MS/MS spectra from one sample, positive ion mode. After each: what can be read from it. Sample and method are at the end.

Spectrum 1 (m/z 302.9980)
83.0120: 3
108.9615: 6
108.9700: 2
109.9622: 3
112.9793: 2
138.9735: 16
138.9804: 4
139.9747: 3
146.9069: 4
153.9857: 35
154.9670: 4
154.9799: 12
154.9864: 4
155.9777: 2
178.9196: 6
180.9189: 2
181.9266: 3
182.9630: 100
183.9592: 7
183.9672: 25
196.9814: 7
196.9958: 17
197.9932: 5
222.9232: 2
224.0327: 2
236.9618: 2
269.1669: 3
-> Reads as inorganic or metal-containing ion. Retention 20 s.

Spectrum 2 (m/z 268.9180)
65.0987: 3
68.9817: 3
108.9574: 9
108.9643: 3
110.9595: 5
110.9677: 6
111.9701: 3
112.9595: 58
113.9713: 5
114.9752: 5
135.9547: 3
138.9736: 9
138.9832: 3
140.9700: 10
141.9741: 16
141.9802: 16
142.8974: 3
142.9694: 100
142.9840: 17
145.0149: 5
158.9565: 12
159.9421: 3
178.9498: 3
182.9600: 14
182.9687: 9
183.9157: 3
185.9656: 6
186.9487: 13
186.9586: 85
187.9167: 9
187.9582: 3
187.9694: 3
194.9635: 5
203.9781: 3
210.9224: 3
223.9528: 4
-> Reads as inorganic or metal-containing ion. Retention 21 s.

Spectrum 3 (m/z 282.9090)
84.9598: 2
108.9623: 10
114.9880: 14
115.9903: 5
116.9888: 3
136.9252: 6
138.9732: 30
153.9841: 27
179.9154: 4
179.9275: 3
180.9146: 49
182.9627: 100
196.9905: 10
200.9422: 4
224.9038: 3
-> Reads as inorganic or metal-containing ion. Retention 22 s.

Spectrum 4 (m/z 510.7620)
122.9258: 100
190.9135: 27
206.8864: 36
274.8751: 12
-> Reads as inorganic or metal-containing ion. Retention 24 s.

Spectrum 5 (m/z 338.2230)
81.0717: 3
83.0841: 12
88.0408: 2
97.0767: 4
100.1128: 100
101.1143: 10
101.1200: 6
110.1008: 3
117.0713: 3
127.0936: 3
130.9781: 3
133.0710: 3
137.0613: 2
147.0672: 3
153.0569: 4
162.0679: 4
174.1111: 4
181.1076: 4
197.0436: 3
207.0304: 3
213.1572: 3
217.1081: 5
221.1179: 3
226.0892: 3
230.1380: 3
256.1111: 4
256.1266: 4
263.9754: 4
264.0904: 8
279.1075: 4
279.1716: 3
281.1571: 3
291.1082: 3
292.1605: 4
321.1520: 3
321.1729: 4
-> C21H28N3O+; most likely C21H27N3O as [M+H]+. No structure assigned. Retention 170 s.
Chance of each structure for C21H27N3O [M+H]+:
- Metodesnitazene, CCN(CC)CCn1c(Cc2ccc(OC)cc2)nc2ccccc21 (0.49)
- CCN(CC)CCn1c(Cc2cccc(OC)c2)nc2ccccc21 (0.05)
- other (0.46)
Peaks:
- 83.0841 C6H11+
- 100.1128 C6H14N+

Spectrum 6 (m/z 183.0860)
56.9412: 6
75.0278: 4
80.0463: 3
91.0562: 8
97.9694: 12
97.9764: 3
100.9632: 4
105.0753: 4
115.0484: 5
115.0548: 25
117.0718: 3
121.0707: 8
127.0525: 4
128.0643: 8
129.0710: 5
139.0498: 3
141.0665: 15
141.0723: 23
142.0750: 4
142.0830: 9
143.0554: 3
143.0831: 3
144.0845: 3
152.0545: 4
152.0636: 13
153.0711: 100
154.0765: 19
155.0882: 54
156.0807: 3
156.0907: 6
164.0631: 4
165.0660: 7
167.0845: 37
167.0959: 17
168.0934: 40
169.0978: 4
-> Best ion formula, uncertain: C6H15O6+. Much of the strong signal is not assigned to this ion. Retention 373 s.

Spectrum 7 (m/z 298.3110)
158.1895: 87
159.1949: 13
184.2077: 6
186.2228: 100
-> Best ion formula, uncertain: C19H40NO+. A better scan would help confirm this. Retention 524 s.
Peaks:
- 158.1895 C10H24N+ (loss of C9H16O)
- 184.2077 C12H26N+ (loss of C7H14O)
- 186.2228 C12H28N+ (loss of C7H12O)

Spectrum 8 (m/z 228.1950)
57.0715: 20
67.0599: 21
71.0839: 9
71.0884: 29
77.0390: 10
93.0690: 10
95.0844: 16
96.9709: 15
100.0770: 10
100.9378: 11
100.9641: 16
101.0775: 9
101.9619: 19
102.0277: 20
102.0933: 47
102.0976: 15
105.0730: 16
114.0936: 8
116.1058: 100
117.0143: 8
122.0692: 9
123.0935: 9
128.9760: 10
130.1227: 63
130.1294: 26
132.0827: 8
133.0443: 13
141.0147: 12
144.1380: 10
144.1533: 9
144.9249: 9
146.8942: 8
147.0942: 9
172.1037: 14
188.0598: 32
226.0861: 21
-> Best ion formula, uncertain: C13H26NO2+. Retention 595 s.

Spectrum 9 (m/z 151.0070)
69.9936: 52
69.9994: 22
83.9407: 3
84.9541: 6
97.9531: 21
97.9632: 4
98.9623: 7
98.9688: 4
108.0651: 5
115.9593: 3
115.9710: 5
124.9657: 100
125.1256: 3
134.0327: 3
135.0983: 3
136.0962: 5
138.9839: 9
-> Reads as inorganic or metal-containing ion. Retention 629 s.

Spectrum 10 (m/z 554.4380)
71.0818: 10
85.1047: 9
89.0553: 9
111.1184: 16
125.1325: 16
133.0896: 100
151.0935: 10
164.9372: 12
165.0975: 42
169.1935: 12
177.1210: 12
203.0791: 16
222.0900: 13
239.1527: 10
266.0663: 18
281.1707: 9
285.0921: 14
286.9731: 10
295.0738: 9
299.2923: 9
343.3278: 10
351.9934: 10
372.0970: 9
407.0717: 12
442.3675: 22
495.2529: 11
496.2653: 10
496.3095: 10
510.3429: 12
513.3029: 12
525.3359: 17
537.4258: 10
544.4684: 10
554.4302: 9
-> Best ion formula, uncertain: C32H60NO6+. A better scan would help confirm this. Retention 718 s.

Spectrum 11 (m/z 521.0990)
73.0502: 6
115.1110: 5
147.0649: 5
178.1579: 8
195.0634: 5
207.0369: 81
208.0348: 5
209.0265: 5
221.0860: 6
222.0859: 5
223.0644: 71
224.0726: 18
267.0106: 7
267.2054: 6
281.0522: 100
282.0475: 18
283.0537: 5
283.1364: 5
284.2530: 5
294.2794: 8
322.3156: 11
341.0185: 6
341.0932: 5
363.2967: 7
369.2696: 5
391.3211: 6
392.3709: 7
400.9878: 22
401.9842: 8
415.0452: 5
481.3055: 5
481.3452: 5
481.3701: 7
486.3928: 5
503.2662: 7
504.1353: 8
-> Reads as siloxane background ion. Retention 785 s.

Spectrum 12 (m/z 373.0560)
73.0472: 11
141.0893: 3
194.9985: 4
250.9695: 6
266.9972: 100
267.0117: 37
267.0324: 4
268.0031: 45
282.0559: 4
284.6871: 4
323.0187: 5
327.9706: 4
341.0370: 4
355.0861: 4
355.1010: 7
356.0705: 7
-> Reads as siloxane background ion. A better scan would help confirm this. Retention 948 s.

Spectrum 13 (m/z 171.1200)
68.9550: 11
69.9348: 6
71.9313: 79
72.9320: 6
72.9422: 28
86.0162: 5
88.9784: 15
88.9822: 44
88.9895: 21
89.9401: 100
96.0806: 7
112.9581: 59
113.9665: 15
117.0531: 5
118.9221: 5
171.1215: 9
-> Reads as inorganic or metal-containing ion. Retention 1001 s.

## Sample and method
Source given for the study: cover crops
Study design: Root exudates of about 19 cover crop species were profiled by untapped LC-MS/MS in data-dependent acquisition mode. Each species has about three replicates, alongside pooled QC and blank samples. The design supports comparing exudate profiles between species.
Preparation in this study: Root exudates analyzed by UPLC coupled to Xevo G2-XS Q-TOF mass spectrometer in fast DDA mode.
Material: root exudate
Title: CoverCrop RootExudates LCMS/MS DDA
